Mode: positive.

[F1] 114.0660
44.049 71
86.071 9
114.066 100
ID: Likely Creatinine, CN1CC(=O)NC1=N (C4H7N3O, [M+H]+). Retention time: 362 s. Collision energy 50.
Chance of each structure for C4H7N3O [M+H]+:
  Creatinine, CN1CC(=O)NC1=N (85%)
  not listed (15%)
Peaks:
  114.066 C4H8N3O+ precursor
  86.071 C3H8N3+ (CO lost)
  44.049 C2H6N+ (C2H2N2O lost)

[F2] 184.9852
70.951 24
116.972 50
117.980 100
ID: Likely inorganic or metal-containing ion. A better scan would help confirm this. The spectrum may be mixed. Retention time: 362 s. Collision energy 50.

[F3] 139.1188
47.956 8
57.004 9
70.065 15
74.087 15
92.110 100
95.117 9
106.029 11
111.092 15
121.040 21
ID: Not annotated. The spectrum may be mixed. Retention time: 362 s. Collision energy 50.

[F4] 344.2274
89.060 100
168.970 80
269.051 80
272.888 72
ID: [M+NH4]+ of C14H30O8; best candidate, uncertain: heptaethylene glycol, OCCOCCOCCOCCOCCOCCOCCO. Much of the strong signal is not assigned to this ion. Retention time: 362 s. Collision energy 50.

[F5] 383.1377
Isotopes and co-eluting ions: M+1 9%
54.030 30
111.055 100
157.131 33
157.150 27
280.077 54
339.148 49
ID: Best ion formula, uncertain: C16H23N4O5S+. Retention time: 363 s. Collision energy 50.
Peaks:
  339.148 C15H23N4O3S+ (CO2 lost)
  111.055 C5H7N2O+

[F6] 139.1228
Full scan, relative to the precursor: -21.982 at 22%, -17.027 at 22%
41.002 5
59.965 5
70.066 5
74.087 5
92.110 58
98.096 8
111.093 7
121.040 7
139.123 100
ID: Ion formula C8H15N2+; adduct and structure open. A better scan would help confirm this. Retention time: 363 s. Collision energy 50.

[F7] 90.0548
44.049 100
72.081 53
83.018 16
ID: C3H8NO2+; most likely C3H7NO2 as [M+H]+. No structure assigned. The spectrum may be mixed. Retention time: 363 s. Collision energy 50.
Chance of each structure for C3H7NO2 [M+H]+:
  Sarcosine, CNCC(=O)O (11%)
  Alanine, CC(N)C(=O)O (4%)
  beta-Alanine, NCCC(=O)O (3%)
  not listed (82%)
Peaks:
  44.049 C2H6N+ (CH2O2 lost)

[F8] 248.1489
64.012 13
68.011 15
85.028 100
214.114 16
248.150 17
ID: Best ion formula, uncertain: C11H22NO5+. Retention time: 363 s. Collision energy 50.
Peaks:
  248.150 C11H22NO5+ precursor
  85.028 C4H5O2+ (C7H17NO3 lost)

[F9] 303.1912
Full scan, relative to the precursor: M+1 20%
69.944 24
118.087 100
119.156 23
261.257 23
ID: Ion formula C14H27N2O5+; adduct and structure open. A better scan would help confirm this. Retention time: 364 s. Collision energy 50.
Peaks:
  118.087 C5H12NO2+ (C9H15NO3 lost)

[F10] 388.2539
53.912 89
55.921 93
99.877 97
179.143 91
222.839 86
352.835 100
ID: Best ion formula, uncertain: C16H38NO9+. A better scan would help confirm this. Much of the strong signal is not assigned to this ion. Retention time: 364 s. Collision energy 50.

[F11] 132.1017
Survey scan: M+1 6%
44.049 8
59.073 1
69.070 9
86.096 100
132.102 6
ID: [M+H]+ of C6H13NO2; probably Leucine, CC(C)CC(N)C(=O)O or a near isomer. Retention time: 364 s. Collision energy 50.
Chance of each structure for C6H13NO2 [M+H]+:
  Leucine, CC(C)CC(N)C(=O)O (82%)
  not listed (18%)
Peaks:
  132.102 C6H14NO2+ precursor
  86.096 C5H12N+ (CH2O2 lost)
  69.070 C5H9+ (CH5NO2 lost)
  44.049 C2H6N+ (C4H8O2 lost)

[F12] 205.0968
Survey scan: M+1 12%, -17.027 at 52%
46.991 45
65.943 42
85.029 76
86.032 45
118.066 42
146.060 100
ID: Ion formula C11H13N2O2+; adduct and structure open. A better scan would help confirm this. Retention time: 365 s. Collision energy 50.
Chance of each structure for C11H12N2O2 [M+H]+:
  Tryptophan, NC(Cc1c[nH]c2ccccc12)C(=O)O (34%)
  not listed (66%)
Peaks:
  146.060 C9H8NO+ (C2H5NO lost)
  85.029 C4H5O2+ (C7H8N2 lost)

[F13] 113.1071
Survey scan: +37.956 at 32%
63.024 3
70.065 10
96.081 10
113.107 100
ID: C6H13N2+; most likely C6H12N2 as [M+H]+. No structure assigned. Retention time: 365 s. Collision energy 50.
Peaks:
  113.107 C6H13N2+ precursor
  96.081 C6H10N+ (NH3 lost)
  70.065 C4H8N+ (C2H5N lost)

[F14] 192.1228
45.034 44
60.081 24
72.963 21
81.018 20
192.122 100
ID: C8H18NO4+; most likely C8H17NO4 as [M+H]+. No structure assigned. Retention time: 366 s. Collision energy 50.
Peaks:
  192.122 C8H18NO4+ precursor
  81.018 CH5O4+ (C7H13N lost)
  60.081 C3H10N+ (C5H8O4 lost)
  45.034 C2H5O+ (C6H13NO3 lost)

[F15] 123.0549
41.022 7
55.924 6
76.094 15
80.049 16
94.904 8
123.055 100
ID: Best ion formula, uncertain: C6H7N2O+. Retention time: 366 s. Collision energy 50.

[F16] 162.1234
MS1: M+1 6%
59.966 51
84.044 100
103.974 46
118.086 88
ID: C6H16N3O2+; most likely C6H15N3O2 as [M+H]+. No structure assigned. Retention time: 366 s. Collision energy 50.
Peaks:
  118.086 C5H12NO2+ (CH4N2 lost)
  84.044 C4H6NO+ (C2H10N2O lost)

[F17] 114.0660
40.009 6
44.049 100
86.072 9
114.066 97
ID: C4H8N3O+; most likely C4H7N3O as [M+H]+. No structure assigned. Retention time: 366 s. Collision energy 50.
Chance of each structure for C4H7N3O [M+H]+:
  Creatinine, CN1CC(=O)NC1=N (36%)
  not listed (64%)
Peaks:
  114.066 C4H8N3O+ precursor
  86.072 C3H8N3+ (CO lost)
  44.049 C2H6N+ (C2H2N2O lost)

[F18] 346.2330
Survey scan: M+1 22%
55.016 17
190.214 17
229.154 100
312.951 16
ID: Ion formula C16H32N3O5+; adduct and structure open. A better scan would help confirm this. Retention time: 366 s. Collision energy 50.
Chance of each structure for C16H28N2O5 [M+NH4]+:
  CC(C)C(NC(=O)C1CCCN(C(=O)OC(C)(C)C)C1)C(=O)O (12%)
  not listed (88%)
Peaks:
  229.154 C11H21N2O3+ (C5H11NO2 lost)

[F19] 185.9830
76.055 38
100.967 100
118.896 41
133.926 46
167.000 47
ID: Likely inorganic or metal-containing ion. The spectrum may be mixed. Retention time: 367 s. Collision energy 50.

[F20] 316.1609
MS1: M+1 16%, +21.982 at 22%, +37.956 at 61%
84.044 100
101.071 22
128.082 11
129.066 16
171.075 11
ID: [M+H]+ of C12H21N5O5; probably N2-Acetyl-glutaminyl-glutamamide, CC(=O)NC(CCC(N)=O)C(=O)NC(CCC(N)=O)C(N)=O or a near isomer. Retention time: 367 s. Collision energy 50.
Chance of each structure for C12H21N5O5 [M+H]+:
  N2-Acetyl-glutaminyl-glutamamide, CC(=O)NC(CCC(N)=O)C(=O)NC(CCC(N)=O)C(N)=O (77%)
  not listed (23%)
Peaks:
  171.075 C5H9N5O2+•
  129.066 C5H9N2O2+ (C7H13N3O3 lost)
  128.082 C5H10N3O+ (C7H12N2O4 lost)
  101.071 C4H9N2O+
  84.044 C4H6NO+

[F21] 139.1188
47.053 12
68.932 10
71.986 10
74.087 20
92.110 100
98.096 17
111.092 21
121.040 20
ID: Unassigned. The spectrum may be mixed. Retention time: 367 s. Collision energy 50.

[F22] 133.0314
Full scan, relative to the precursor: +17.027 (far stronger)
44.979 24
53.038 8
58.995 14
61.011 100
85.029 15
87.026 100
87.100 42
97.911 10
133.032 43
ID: C5H9O2S+; most likely C5H8O2S as [M+H]+. No structure assigned. Retention time: 368 s. Collision energy 50.
Chance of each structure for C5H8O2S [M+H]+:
  3-methylsulfanyloxolan-2-one, CSC1CCOC1=O (19%)
  not listed (81%)
Peaks:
  133.032 C5H9O2S+ precursor
  87.026 C4H7S+ (CH2O2 lost)
  85.029 C4H5O2+ (CH4S lost)
  61.011 C2H5S+ (C3H4O2 lost)
  58.995 C2H3S+ (C3H6O2 lost)
  53.038 C4H5+ (CH4O2S lost)
  44.979 CHS+ (C4H8O2 lost)

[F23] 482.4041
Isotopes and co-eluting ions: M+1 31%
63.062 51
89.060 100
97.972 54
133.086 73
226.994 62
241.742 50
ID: Best ion formula, uncertain: C25H56NO7+. A better scan would help confirm this. Much of the strong signal is not assigned to this ion. Retention time: 368 s. Collision energy 50.

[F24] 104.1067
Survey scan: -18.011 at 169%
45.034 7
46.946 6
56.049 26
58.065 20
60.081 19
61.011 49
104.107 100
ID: Likely Choline, C[N+](C)(C)CCO (C5H14NO, [M]+). Retention time: 368 s. Collision energy 50.
Chance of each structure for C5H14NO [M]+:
  Choline, C[N+](C)(C)CCO (85%)
  not listed (15%)
Peaks:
  104.107 C5H14NO+ precursor
  60.081 C3H10N+ protonated trimethylamine
  58.065 C3H8N+ dimethyliminium
  56.049 C3H6N+ (C2H8O lost)
  45.034 C2H5O+ (C3H9N lost)

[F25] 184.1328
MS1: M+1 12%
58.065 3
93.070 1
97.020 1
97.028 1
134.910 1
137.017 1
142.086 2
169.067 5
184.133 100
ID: Ion formula C10H18NO2+; adduct and structure open. A better scan would help confirm this. Retention time: 368 s. Collision energy 50.

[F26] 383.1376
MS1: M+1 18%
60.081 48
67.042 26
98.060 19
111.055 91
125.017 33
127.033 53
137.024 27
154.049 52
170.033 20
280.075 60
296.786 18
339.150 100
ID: C16H23N4O5S+; most likely C16H22N4O5S as [M+H]+. No structure assigned. Class: Lactams. Retention time: 368 s. Collision energy 50.
Peaks:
  280.075 C12H14N3O3S+ (C4H9NO2 lost)
  154.049 C7H8NO3+
  137.024 C7H5O3+
  127.033 C5H7N2S+
  125.017 C5H5N2S+
  111.055 C5H7N2O+
  98.060 C5H8NO+
  60.081 C3H10N+

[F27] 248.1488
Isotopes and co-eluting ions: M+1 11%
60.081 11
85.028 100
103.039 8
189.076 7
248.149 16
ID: Likely the lipid CAR 4:0;O (C11H21NO5, [M+H]+). Retention time: 368 s. Collision energy 50.
Peaks:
  248.149 C11H22NO5+ precursor
  189.076 C8H13O5+ (C3H9N lost)
  103.039 C4H7O3+ (C7H15NO2 lost)
  85.028 C4H5O2+ (C7H17NO3 lost)
  60.081 C3H10N+ (C8H12O5 lost)

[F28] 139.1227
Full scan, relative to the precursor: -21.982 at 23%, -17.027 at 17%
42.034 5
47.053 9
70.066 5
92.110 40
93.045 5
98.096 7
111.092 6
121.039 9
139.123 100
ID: Best ion formula, uncertain: C8H15N2+. Retention time: 368 s. Collision energy 50.

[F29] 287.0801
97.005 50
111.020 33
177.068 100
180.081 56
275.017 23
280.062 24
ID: Best ion formula, uncertain: C9H21O6P2+. A better scan would help confirm this. Retention time: 368 s. Collision energy 50.
Chance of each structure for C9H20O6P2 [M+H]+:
  CCC1(COP(C)(=O)OC)COP(C)(=O)OC1 (33%)
  not listed (67%)
Peaks:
  177.068 C7H14O3P+ (C2H7O3P lost)
  111.020 C2H8O3P+ (C7H13O3P lost)
  97.005 CH6O3P+ (C8H15O3P lost)

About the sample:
Acquired on: Thermo Orbitrap Exploris 240
Run type: pooled QC
Run details: material: Red blood cells; chromatography: HILIC; Atlantis Premier BEH Z-HILIC (100 x 2.1mm, 1.7um)
Title: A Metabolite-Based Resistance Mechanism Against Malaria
